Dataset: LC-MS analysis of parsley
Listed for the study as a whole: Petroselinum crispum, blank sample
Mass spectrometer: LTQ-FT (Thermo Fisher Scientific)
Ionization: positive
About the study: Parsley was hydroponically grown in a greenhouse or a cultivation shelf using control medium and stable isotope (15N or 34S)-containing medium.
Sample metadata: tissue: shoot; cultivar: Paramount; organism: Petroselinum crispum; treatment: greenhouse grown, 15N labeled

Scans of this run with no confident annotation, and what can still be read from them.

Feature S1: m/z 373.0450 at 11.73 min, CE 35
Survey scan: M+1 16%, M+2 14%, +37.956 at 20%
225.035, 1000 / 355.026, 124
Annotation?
Formula candidates: C12H13N4O8S+, score 0.70. The first would be C12H12N4O8S as [M+H]+.

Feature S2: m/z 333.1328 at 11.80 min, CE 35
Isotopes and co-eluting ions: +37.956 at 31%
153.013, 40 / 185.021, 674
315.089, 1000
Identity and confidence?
Tentative composition C18H21O6+. A better scan would help confirm this. Much of the strong signal is not assigned to this ion.

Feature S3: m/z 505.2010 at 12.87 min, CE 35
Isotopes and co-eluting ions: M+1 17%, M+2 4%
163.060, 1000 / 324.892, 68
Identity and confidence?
Formula candidates: C33H29O5+, score 0.37.

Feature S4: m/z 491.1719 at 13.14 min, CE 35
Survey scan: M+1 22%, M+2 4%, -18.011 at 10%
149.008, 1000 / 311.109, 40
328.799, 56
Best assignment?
Formula candidates: C19H32NaO13+, score 0.37.

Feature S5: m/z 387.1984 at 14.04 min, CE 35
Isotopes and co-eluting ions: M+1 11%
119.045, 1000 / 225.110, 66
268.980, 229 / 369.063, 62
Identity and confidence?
Not annotated.

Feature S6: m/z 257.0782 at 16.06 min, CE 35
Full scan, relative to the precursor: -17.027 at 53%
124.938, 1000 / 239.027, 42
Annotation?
Ion formula C8H18O7P+; adduct and structure open. A better scan would help confirm this. Much of the strong signal is not assigned to this ion.

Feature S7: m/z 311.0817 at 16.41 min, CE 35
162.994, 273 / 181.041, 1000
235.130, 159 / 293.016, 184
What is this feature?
Formula candidates: C18H16O3P+, score 0.11.

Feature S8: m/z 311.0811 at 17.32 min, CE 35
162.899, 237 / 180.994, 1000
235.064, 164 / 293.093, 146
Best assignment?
Tentative composition C12H15N4O4S+.

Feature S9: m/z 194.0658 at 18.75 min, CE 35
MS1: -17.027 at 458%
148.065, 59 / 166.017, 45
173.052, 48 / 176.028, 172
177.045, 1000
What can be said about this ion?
Tentative composition C6H12NO6+. A better scan would help confirm this. Much of the strong signal is not assigned to this ion.

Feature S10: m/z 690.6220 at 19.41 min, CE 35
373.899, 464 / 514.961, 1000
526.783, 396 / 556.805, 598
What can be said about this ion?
Reads as inorganic or metal-containing ion.

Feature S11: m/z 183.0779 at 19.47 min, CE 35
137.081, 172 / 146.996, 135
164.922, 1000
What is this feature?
Tentative composition C6H16O4P+. Much of the strong signal is not assigned to this ion. The spectrum may be mixed.

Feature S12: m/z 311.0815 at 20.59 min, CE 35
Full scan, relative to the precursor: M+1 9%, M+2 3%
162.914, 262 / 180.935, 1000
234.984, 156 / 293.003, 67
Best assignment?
Tentative composition C12H15N4O4S+. A better scan would help confirm this. Much of the strong signal is not assigned to this ion.

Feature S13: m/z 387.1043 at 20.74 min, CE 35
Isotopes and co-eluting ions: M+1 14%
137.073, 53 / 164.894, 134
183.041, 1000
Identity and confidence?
Formula candidates: C13H24O11P+, score 0.49.

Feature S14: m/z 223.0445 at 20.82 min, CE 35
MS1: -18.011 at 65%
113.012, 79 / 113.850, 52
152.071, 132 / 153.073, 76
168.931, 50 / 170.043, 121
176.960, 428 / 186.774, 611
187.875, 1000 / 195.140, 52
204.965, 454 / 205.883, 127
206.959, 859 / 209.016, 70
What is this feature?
Reads as inorganic or metal-containing ion.

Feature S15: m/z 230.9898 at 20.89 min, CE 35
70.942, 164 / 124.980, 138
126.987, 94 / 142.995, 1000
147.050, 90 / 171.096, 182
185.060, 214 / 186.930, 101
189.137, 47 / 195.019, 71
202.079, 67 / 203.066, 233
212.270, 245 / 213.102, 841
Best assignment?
Tentative composition C6H8KO7+. Another ion of the same compound would help confirm this. Much of the strong signal is not assigned to this ion.

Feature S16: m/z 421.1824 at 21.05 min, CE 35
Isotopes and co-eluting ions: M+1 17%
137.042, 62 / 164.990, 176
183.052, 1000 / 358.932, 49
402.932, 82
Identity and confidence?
Not annotated.

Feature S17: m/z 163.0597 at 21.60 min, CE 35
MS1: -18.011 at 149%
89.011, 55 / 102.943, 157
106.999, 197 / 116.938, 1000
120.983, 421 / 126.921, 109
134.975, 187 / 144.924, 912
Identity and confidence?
Tentative composition C6H11O5+. A better scan would help confirm this. Much of the strong signal is not assigned to this ion.

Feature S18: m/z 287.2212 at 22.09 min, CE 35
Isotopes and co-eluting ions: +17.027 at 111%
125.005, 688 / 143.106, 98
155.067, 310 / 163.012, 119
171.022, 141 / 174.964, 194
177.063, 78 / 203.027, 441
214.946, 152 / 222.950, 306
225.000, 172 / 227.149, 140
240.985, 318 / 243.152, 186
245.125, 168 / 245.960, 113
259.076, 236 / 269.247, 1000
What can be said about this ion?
Tentative composition C16H31O4+. A better scan would help confirm this. Much of the strong signal is not assigned to this ion.

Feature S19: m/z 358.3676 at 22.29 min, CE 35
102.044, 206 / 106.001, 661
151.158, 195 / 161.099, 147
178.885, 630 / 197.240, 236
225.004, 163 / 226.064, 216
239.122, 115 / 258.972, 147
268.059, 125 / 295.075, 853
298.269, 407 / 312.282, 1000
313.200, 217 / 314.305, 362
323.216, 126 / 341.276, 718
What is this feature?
Tentative composition C22H48NO2+. Much of the strong signal is not assigned to this ion. The spectrum may be mixed.

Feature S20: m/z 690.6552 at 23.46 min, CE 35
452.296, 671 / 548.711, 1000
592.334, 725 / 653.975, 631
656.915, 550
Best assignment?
Reads as inorganic or metal-containing ion. The spectrum may be mixed.

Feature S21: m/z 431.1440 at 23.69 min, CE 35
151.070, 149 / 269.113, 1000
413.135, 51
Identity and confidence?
Formula candidates: C23H28O4PS+, score 0.09.

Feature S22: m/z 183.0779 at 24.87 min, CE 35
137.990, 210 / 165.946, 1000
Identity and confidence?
Tentative composition C6H16O4P+. A better scan would help confirm this. Much of the strong signal is not assigned to this ion. The spectrum may be mixed.

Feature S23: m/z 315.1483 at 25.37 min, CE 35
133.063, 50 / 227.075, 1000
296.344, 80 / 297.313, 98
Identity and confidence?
Formula candidates: C12H29O5P2+, score 0.18. The spectrum may be mixed.

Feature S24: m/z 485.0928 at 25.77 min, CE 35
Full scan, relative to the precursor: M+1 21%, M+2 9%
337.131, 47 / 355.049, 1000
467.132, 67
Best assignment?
No annotation.

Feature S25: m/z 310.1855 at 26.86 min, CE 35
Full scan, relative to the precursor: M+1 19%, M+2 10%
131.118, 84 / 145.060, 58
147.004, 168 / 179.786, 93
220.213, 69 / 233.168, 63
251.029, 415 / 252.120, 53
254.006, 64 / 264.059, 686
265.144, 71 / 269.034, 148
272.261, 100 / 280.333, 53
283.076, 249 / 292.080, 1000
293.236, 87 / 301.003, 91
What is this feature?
Unknown.
